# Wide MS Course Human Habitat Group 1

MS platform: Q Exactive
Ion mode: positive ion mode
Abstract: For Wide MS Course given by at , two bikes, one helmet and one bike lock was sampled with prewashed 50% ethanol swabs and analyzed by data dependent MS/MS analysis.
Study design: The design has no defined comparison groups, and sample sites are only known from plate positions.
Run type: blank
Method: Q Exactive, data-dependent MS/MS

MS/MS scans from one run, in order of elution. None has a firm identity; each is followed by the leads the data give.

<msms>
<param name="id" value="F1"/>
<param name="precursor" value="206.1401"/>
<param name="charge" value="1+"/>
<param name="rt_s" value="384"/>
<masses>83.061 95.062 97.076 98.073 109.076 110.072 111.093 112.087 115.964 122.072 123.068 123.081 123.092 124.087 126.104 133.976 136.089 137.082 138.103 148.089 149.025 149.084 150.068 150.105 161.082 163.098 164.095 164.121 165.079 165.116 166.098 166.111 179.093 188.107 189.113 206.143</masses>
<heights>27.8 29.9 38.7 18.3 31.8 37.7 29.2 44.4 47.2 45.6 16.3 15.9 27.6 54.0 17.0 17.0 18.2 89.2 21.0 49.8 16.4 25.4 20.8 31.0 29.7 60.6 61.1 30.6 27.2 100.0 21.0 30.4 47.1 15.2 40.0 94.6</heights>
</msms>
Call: Losses from the precursor: C2H7N to 161.082. Small ions: 161.082 C8H9N4+, 138.103 C7H12N3+, 124.087 C6H10N3+, 123.092 C7H11N2+, 122.072 C6H8N3+, 112.087 C5H10N3+, 110.072 C5H8N3+, 109.076 C6H9N2+, 97.076 C5H9N2+, 83.061 C4H7N2+. Possible markers: 110.072 (histidine immonium). No confident formula. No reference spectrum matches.

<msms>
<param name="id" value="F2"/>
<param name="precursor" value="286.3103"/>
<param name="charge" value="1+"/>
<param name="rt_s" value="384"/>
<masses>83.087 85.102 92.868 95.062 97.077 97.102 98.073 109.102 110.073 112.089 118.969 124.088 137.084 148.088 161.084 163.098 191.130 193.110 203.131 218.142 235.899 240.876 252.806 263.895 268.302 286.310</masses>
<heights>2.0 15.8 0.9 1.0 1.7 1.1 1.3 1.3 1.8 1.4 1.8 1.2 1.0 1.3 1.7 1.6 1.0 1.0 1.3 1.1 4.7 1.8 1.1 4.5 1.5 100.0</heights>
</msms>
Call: Best ion formula, uncertain: C18H40NO+.

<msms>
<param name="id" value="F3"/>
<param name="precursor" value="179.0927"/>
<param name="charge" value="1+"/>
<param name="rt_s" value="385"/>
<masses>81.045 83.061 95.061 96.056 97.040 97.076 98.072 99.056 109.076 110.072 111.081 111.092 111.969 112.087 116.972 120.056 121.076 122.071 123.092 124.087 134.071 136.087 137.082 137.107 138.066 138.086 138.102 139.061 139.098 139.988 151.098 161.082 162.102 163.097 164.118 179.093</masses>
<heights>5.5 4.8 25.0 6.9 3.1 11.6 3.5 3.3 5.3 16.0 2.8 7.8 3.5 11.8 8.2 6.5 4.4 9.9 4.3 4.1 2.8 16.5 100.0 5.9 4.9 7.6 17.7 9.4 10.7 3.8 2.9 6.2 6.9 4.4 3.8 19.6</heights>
<label>"C4H5N2+" "C4H7N2+" "C5H7N2+" "C4H6N3+" "" "C5H9N2+" "" "" "C6H9N2+" "C5H8N3+" "" "C6H11N2+" "" "C5H10N3+" "" "C6H6N3+" "C7H9N2+" "C6H8N3+" "C7H11N2+" "C6H10N3+" "" "C7H10N3+" "C6H9N4+" "" "C6H8N3O+" "" "" "C5H7N4O+" "" "" "" "C8H9N4+" "" "" "" "precursor"</label>
</msms>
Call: Ion C8H11N4O+, likely [M+H]+ of C8H10N4O; structure open.

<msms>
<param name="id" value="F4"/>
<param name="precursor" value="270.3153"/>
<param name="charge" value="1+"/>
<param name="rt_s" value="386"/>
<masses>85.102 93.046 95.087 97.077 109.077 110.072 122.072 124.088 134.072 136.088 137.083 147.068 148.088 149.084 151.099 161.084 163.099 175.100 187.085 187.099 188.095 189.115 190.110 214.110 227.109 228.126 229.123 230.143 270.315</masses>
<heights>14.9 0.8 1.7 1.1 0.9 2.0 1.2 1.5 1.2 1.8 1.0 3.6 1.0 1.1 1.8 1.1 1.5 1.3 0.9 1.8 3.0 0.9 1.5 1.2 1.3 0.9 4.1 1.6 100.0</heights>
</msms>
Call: The ion is C18H40N+.

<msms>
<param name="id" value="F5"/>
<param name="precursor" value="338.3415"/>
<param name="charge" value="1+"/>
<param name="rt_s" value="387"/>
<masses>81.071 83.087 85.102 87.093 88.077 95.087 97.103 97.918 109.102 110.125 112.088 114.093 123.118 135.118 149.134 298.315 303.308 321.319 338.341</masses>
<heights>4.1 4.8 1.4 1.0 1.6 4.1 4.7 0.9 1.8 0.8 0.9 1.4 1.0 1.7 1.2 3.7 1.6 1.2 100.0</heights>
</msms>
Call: The ion is C22H44NO+. This scan alone may not settle the call.

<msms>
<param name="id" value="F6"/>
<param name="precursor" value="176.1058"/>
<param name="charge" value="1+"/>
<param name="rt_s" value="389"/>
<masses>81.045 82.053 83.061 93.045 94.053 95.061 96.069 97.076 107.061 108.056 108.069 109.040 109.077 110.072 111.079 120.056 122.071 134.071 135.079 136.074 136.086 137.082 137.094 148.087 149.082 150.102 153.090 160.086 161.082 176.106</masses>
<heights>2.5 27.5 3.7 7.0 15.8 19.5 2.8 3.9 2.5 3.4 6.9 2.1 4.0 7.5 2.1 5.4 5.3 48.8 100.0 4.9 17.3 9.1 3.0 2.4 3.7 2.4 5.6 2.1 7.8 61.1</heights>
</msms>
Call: Small ions: 134.071 C7H8N3+, 122.071 C6H8N3+, 120.056 C6H6N3+, 110.072 C5H8N3+. No confident formula. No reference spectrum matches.

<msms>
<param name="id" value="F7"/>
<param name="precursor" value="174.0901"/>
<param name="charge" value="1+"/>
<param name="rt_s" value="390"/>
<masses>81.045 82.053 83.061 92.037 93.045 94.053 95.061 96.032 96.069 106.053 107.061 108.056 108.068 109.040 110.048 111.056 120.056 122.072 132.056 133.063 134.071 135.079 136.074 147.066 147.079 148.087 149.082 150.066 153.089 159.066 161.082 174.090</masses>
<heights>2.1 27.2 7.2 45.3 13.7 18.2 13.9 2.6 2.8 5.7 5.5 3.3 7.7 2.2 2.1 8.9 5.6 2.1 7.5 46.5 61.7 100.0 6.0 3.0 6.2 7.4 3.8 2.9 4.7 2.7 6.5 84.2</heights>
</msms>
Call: Small ions: 134.071 C7H8N3+, 132.056 C7H6N3+, 120.056 C6H6N3+, 107.061 C6H7N2+. No confident formula. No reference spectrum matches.

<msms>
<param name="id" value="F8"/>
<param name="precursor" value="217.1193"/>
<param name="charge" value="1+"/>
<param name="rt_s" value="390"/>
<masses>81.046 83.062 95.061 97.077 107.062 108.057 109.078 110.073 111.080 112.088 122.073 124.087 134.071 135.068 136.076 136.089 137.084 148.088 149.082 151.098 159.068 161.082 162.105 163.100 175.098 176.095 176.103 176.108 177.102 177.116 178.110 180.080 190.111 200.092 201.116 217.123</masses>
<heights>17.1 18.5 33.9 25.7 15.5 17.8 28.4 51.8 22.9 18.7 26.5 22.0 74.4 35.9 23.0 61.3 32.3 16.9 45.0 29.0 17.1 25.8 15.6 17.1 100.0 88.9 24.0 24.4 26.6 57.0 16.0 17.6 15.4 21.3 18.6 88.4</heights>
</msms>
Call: Losses from the precursor: NH3 to 200.092. Small ions: 161.082 C8H9N4+, 151.098 C7H11N4+, 134.071 C7H8N3+, 124.087 C6H10N3+, 97.077 C5H9N2+, 95.061 C5H7N2+. No confident formula. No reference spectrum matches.

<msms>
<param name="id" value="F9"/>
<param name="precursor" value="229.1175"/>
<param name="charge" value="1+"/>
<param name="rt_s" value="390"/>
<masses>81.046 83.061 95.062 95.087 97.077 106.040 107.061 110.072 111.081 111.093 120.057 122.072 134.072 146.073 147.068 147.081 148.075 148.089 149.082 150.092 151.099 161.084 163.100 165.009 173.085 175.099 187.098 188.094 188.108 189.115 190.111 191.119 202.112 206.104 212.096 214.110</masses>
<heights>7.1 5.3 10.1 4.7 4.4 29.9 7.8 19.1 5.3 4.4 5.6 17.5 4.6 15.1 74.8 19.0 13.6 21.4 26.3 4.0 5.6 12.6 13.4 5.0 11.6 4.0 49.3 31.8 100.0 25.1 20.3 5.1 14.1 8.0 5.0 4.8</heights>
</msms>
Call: Small ions: 122.072 C6H8N3+, 111.081 C7H11O+, 110.072 C5H8N3+, 107.061 C6H7N2+, 106.040 C5H4N3+. Possible markers: 110.072 (histidine immonium). No confident formula. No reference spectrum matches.

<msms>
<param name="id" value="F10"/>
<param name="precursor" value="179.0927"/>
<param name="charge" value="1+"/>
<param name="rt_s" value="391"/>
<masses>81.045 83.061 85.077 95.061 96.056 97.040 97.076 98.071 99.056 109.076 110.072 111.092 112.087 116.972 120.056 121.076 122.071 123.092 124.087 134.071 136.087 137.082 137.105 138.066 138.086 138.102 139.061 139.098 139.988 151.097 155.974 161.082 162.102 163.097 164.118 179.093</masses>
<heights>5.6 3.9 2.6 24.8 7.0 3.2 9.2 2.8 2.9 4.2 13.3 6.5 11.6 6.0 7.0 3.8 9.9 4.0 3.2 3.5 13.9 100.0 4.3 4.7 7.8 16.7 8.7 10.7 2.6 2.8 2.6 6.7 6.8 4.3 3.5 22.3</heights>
<label>"C4H5N2+" "" "" "C5H7N2+" "C4H6N3+" "" "C5H9N2+" "" "" "C6H9N2+" "C5H8N3+" "C6H11N2+" "C5H10N3+" "" "C6H6N3+" "" "C6H8N3+" "C7H11N2+" "" "" "C7H10N3+" "C6H9N4+" "" "C6H8N3O+" "" "" "C5H7N4O+" "" "" "" "" "C8H9N4+" "" "" "" "precursor"</label>
</msms>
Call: Ion C8H11N4O+, likely [M+H]+ of C8H10N4O; structure open.

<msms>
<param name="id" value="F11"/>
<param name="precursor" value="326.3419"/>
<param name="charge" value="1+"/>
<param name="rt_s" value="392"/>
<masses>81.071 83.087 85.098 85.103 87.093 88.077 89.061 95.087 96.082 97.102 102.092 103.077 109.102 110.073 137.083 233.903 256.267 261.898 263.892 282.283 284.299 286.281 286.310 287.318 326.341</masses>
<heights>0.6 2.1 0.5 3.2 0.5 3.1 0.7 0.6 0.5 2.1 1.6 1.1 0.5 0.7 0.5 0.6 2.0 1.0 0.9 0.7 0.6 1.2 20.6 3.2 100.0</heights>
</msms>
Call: The ion is C21H44NO+. This scan alone may not settle the call.

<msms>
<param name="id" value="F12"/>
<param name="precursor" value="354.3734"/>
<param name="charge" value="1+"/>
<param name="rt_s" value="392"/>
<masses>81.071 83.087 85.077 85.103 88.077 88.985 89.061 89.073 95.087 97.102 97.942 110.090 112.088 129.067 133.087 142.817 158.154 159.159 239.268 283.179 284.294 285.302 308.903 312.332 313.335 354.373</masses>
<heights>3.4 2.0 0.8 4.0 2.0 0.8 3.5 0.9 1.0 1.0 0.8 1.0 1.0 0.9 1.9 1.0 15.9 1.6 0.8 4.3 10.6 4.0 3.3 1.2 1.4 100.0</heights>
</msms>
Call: Ion C23H48NO+, likely [M+H]+ of C23H47NO; structure open.

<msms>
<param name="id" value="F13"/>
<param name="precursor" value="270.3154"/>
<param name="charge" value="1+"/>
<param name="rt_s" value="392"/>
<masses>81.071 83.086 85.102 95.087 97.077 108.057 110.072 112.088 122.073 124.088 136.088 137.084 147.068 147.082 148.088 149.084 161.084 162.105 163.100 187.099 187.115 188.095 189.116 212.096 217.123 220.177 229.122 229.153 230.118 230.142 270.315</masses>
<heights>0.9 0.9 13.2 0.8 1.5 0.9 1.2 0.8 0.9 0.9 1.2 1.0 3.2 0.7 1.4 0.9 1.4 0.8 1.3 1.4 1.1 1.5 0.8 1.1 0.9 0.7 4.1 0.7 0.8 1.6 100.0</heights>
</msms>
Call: The ion is C18H40N+.

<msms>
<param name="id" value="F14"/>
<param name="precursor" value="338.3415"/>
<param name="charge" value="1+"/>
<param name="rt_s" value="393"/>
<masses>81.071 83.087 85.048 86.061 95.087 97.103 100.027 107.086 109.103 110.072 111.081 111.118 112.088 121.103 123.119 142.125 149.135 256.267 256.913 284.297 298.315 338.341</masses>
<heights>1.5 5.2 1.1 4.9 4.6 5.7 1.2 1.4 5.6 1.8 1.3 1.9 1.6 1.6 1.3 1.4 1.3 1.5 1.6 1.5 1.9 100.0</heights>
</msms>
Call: The ion is C22H44NO+.

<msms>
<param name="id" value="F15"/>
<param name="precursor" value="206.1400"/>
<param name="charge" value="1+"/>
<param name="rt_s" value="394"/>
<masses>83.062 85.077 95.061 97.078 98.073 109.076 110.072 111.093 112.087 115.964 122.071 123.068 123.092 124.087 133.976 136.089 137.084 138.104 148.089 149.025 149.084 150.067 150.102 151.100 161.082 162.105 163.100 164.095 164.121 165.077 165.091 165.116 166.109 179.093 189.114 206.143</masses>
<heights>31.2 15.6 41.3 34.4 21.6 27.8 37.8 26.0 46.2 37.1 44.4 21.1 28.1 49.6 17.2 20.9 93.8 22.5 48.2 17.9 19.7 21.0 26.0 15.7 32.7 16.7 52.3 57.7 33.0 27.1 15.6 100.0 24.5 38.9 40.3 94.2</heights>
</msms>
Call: Losses from the precursor: NH3 to 189.114, C2H7N to 161.082. Small ions: 161.082 C8H9N4+, 150.102 C8H12N3+, 124.087 C6H10N3+, 123.092 C7H11N2+, 122.071 C6H8N3+, 112.087 C5H10N3+, 110.072 C5H8N3+, 109.076 C6H9N2+, 95.061 C5H7N2+. Possible markers: 110.072 (histidine immonium). No confident formula. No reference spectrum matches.
